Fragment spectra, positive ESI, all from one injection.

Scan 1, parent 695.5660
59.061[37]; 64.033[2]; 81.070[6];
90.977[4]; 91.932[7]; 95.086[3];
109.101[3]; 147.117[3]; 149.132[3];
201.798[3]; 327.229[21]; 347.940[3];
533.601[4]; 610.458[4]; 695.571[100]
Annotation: Fragments with one fitting formula: 109.101 C8H13+, 95.086 C7H11+, 81.070 C6H9+, 59.061 C2H7N2+. No formula scored well. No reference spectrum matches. tR 16.9 min.

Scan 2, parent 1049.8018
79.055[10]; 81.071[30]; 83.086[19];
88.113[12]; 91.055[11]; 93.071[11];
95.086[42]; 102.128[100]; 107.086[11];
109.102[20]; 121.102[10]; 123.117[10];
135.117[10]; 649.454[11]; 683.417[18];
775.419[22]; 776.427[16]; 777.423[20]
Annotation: Fragments with one fitting formula: 121.102 C9H13+, 109.102 C8H13+, 107.086 C8H11+, 102.128 C6H16N+, 95.086 C7H11+, 93.071 C7H9+, 91.055 C7H7+, 88.113 C5H14N+, 83.086 C6H11+, 81.071 C6H9+, 79.055 C6H7+. No formula scored well. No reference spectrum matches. tR 15.9 min.

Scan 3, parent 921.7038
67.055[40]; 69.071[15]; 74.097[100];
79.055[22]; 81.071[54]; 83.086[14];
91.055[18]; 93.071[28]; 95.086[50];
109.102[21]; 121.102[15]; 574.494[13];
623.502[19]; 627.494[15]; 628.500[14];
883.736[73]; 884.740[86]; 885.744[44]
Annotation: Fragments with one fitting formula: 121.102 C9H13+, 109.102 C8H13+, 95.086 C7H11+, 93.071 C7H9+, 91.055 C7H7+, 83.086 C6H11+, 81.071 C6H9+, 79.055 C6H7+, 74.097 C4H12N+, 69.071 C5H9+, 67.055 C5H7+. Commonly read as 91.055 (benzyl or tropylium), though other structures fit. No formula scored well. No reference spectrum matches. tR 15.7 min.

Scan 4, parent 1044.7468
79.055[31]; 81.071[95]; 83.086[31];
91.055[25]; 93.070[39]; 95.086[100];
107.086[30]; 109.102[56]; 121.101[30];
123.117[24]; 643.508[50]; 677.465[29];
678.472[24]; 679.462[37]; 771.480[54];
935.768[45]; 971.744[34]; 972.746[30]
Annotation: Fragments with one fitting formula: 123.117 C9H15+, 121.101 C9H13+, 109.102 C8H13+, 107.086 C8H11+, 95.086 C7H11+, 93.070 C7H9+, 91.055 C7H7+, 83.086 C6H11+, 81.071 C6H9+, 79.055 C6H7+. Commonly read as 91.055 (benzyl or tropylium), though other structures fit. No formula scored well. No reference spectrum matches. tR 15.7 min.

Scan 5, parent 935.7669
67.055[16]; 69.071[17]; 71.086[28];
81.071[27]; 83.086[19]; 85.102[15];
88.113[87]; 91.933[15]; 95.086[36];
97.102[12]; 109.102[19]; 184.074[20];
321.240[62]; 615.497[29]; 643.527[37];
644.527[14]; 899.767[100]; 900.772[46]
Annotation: Fragments with one fitting formula: 109.102 C8H13+, 97.102 C7H13+, 95.086 C7H11+, 88.113 C5H14N+, 85.102 C6H13+, 83.086 C6H11+, 81.071 C6H9+, 71.086 C5H11+, 69.071 C5H9+, 67.055 C5H7+. No formula scored well. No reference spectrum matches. tR 15.8 min.

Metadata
Sample origin: Homo sapiens
Acquired on: Q-Exactive
Preparation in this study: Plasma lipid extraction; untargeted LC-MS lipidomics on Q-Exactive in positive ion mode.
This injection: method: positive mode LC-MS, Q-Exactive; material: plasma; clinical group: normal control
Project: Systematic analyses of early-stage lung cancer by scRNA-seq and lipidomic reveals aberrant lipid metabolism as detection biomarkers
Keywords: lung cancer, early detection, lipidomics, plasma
